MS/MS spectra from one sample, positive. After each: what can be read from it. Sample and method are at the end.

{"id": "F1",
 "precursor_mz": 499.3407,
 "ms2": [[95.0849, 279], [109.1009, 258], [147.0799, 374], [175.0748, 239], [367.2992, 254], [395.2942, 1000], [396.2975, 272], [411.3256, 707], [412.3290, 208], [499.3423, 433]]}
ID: Ion C31H47O5+, likely [M+H]+ of C31H46O5; structure open. Confidence 0.85. Retention 13.0 min.
Peak assignments: 499.3423: precursor | 411.3256: C28H43O2+ (C3H4O3 lost) | 395.2942: C27H39O2+ | 367.2992: C26H39O+ | 175.0748: C11H11O2+ | 147.0799: C10H11O+ | 109.1009: C8H13+ | 95.0849: C7H11+

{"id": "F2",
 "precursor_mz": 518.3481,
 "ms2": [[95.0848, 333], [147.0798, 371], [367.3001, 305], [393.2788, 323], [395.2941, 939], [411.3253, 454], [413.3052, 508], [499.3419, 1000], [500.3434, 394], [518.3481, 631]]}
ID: Fragments with one fitting formula: 95.0848 C7H11+. No formula scored well. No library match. Retention 13.0 min.

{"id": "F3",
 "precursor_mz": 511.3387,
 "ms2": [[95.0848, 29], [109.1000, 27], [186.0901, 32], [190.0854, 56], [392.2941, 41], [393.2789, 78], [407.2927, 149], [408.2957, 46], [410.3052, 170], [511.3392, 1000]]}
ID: Best ion formula, uncertain: C30H48NaO5+. This ion alone may not settle the call. Confidence 0.86. Retention 12.8 min.
Peak assignments: 511.3392: precursor | 393.2789: C27H37O2+ | 109.1000: C8H13+ | 95.0848: C7H11+

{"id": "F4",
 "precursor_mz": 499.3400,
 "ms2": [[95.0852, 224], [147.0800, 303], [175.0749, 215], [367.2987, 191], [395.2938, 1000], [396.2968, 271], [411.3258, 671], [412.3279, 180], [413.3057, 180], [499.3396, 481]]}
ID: Ion C31H47O5+, likely [M+H]+ of C31H46O5; structure open. Confidence 0.85. Retention 12.9 min.
Peak assignments: 499.3396: precursor | 413.3057: C27H41O3+ (C4H6O2 lost) | 411.3258: C28H43O2+ (C3H4O3 lost) | 395.2938: C27H39O2+ | 367.2987: C26H39O+ | 175.0749: C11H11O2+ | 147.0800: C10H11O+ | 95.0852: C7H11+

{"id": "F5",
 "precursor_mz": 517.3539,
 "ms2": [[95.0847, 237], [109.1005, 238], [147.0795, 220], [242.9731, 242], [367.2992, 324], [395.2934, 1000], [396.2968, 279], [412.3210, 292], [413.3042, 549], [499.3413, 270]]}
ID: Ion C31H49O6+, likely [M+H]+ of C31H48O6; structure open. Confidence 0.74. Retention 13.0 min.
Peak assignments: 499.3413: C31H47O5+ (H2O lost) | 413.3042: C27H41O3+ | 395.2934: C27H39O2+ | 367.2992: C26H39O+ | 147.0795: C10H11O+ | 109.1005: C8H13+ | 95.0847: C7H11+

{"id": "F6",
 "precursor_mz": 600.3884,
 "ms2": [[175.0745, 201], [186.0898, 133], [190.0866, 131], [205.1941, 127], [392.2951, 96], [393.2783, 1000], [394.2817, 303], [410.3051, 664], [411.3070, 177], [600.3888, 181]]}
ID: Formula candidates: C35H54NO7+ (score 0.65, explains 96%). If C35H54NO7+: assigned ions: 410.3051 C27H40NO2+, 393.2783 C27H37O2+, 392.2951 C27H38NO+, 190.0866 C11H12NO2+, 186.0898 C12H12NO+, 175.0745 C11H11O2+. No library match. Retention 13.0 min.

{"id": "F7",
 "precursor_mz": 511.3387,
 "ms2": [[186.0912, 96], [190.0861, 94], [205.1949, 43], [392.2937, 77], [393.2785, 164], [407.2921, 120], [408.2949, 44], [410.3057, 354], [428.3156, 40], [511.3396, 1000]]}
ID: Best ion formula, uncertain: C30H48NaO5+. This ion alone may not settle the call. Retention 12.8 min.

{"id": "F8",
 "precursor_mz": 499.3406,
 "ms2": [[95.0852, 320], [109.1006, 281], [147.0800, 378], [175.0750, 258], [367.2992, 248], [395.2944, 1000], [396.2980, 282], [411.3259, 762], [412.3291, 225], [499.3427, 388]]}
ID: Ion C31H47O5+, likely [M+H]+ of C31H46O5; structure open. Confidence 0.85. Retention 13.1 min.
Peak assignments: 499.3427: precursor | 411.3259: C28H43O2+ (C3H4O3 lost) | 395.2944: C27H39O2+ | 367.2992: C26H39O+ | 175.0750: C11H11O2+ | 147.0800: C10H11O+ | 109.1006: C8H13+ | 95.0852: C7H11+

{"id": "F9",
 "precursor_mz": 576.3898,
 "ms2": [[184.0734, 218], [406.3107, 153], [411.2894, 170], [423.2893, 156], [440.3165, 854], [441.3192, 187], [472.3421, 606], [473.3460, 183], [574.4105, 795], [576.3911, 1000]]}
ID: No formula scored well. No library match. Retention 12.9 min.

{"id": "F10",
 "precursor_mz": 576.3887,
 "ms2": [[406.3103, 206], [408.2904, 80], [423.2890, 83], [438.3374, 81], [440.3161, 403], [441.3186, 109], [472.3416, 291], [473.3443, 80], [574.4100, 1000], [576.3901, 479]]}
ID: No formula scored well. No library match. Retention 13.0 min.

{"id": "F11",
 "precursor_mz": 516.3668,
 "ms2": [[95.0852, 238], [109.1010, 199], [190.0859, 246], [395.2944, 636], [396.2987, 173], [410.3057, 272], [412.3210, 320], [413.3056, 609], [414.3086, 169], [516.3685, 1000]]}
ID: Best ion formula, uncertain: C31H50NO5+. This ion alone may not settle the call. Confidence 0.89. Retention 12.9 min.
Peak assignments: 516.3685: precursor | 413.3056: C27H41O3+ | 412.3210: C27H42NO2+ | 410.3057: C27H40NO2+ | 395.2944: C27H39O2+ | 190.0859: C11H12NO2+ | 109.1010: C8H13+ | 95.0852: C7H11+

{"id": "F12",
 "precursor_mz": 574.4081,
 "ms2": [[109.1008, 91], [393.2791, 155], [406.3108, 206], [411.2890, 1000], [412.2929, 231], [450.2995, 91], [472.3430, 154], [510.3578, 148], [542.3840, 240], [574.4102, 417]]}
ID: Best ion formula, uncertain: C34H56NO6+. Confidence 0.79. Retention 12.8 min.
Peak assignments: 574.4102: precursor | 542.3840: C33H52NO5+ (CH4O lost) | 510.3578: C32H48NO4+ (C2H8O2 lost) | 472.3430: C29H46NO4+ | 411.2890: C27H39O3+ | 109.1008: C8H13+

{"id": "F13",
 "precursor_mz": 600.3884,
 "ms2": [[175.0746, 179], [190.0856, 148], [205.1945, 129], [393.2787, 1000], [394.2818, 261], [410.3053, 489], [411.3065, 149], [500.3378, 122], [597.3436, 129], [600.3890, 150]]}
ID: Formula candidates: C35H54NO7+ (score 0.36, explains 95%). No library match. Retention 13.1 min.

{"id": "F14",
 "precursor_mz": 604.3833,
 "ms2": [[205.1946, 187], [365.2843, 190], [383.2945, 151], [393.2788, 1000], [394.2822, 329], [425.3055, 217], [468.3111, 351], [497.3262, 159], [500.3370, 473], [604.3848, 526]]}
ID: Ion C34H54NO8+, likely [M+H]+ of C34H53NO8; structure open. Confidence 0.85. Retention 13.1 min.
Peak assignments: 604.3848: precursor | 500.3370: C30H46NO5+ | 497.3262: C31H45O5+ | 468.3111: C29H42NO4+ | 425.3055: C28H41O3+ | 393.2788: C27H37O2+ | 383.2945: C26H39O2+ | 365.2843: C26H37O+

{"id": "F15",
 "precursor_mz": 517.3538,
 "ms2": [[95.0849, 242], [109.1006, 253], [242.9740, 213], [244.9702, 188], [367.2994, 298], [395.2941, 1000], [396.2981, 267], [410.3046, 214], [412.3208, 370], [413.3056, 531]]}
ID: Ion C31H49O6+, likely [M+H]+ of C31H48O6; structure open. Confidence 0.74. Retention 13.0 min.
Peak assignments: 413.3056: C27H41O3+ | 395.2941: C27H39O2+ | 367.2994: C26H39O+ | 109.1006: C8H13+ | 95.0849: C7H11+

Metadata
Species: Mycale (sponge)
Method: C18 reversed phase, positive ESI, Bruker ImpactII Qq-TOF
Extract: dichloromethane-methanol (1:1)
Material: frozen sponge tissue
Setting: Solomon Islands
Dataset: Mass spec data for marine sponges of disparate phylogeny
